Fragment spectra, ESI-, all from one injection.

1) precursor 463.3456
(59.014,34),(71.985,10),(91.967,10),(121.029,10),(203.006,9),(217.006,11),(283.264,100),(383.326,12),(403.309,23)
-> Candidate ion formulas, none certain: C25H51O5S- 0.17. The spectrum may be mixed. Observed at 23.4 min. CE 30.

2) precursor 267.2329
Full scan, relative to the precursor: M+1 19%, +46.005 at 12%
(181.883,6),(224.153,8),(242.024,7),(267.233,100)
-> Tentative composition C17H31O2-. A better scan would help confirm this. Observed at 23.4 min. CE 30.

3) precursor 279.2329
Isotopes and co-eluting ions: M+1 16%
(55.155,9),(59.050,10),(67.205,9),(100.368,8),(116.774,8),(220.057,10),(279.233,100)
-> Ion formula C18H31O2-; adduct and structure open. A better scan would help confirm this. Observed at 23.4 min. CE 30.

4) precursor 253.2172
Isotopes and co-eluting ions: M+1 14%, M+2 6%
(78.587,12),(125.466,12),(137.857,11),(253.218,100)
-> Ion formula C16H29O2-; adduct and structure open. A better scan would help confirm this. Observed at 23.4 min. CE 30.

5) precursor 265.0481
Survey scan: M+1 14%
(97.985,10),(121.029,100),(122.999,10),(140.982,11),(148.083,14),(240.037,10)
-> Candidate ion formulas, none certain: C9H14O7P- 0.34. Observed at 23.4 min. CE 30.

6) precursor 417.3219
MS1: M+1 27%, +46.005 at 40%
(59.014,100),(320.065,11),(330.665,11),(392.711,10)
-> Tentative composition C23H45O6-. Confidence 0.86. Observed at 23.4 min. CE 30.
Peak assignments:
  59.014 C2H3O2-

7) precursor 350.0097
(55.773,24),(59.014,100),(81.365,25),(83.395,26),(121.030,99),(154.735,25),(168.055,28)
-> Ion formula C13H10N3O5P2-; adduct and structure open. A better scan would help confirm this. Confidence 0.94. Observed at 23.4 min. CE 30.
Peak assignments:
  59.014 C2H3O2-
  121.030 C7H5O2-

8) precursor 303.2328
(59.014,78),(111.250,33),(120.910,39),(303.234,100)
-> Ion formula C20H31O2-; adduct and structure open. A better scan would help confirm this. Confidence 0.97. The spectrum may be mixed. Observed at 23.5 min. CE 30.
Peak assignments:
  59.014 C2H3O2-
  303.234 precursor

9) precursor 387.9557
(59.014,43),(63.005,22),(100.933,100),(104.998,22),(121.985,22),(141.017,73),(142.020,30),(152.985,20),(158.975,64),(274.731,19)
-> Reads as inorganic or metal-containing ion. A better scan would help confirm this. Confidence 0.78. The spectrum may be mixed. Observed at 23.5 min. CE 30.

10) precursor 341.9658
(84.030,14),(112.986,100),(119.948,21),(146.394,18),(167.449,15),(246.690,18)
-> Reads as inorganic or metal-containing ion. A better scan would help confirm this. Confidence 0.78. The spectrum may be mixed. Observed at 23.5 min. CE 30.

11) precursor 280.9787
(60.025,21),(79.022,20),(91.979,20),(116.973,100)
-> Reads as inorganic or metal-containing ion. Confidence 0.65. The spectrum may be mixed. Observed at 23.5 min. CE 30.

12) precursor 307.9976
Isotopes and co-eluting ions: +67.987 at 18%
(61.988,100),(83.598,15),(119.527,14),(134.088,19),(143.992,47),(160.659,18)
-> Reads as salt cluster ion (C6H9NO9Na3-). A better scan would help confirm this. Confidence 0.93. Observed at 23.5 min. CE 30.

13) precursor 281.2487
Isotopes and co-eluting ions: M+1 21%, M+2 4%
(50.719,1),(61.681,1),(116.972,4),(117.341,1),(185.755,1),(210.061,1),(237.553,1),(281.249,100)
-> Tentative composition C18H33O2-. A better scan would help confirm this. Observed at 23.5 min. CE 30.

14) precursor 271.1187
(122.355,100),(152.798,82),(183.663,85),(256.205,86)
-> Ion formula C13H19O6-; adduct and structure open. A better scan would help confirm this. Some main peaks are unassigned, so the spectrum may be mixed. The spectrum may be mixed. Observed at 23.5 min. CE 30.

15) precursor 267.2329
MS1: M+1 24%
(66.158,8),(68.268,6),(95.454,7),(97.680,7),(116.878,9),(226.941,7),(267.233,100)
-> Tentative composition C17H31O2-. A better scan would help confirm this. Observed at 23.5 min. CE 30.

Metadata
Acquired on: Thermo Orbitrap ID-X Tribrid
Preparation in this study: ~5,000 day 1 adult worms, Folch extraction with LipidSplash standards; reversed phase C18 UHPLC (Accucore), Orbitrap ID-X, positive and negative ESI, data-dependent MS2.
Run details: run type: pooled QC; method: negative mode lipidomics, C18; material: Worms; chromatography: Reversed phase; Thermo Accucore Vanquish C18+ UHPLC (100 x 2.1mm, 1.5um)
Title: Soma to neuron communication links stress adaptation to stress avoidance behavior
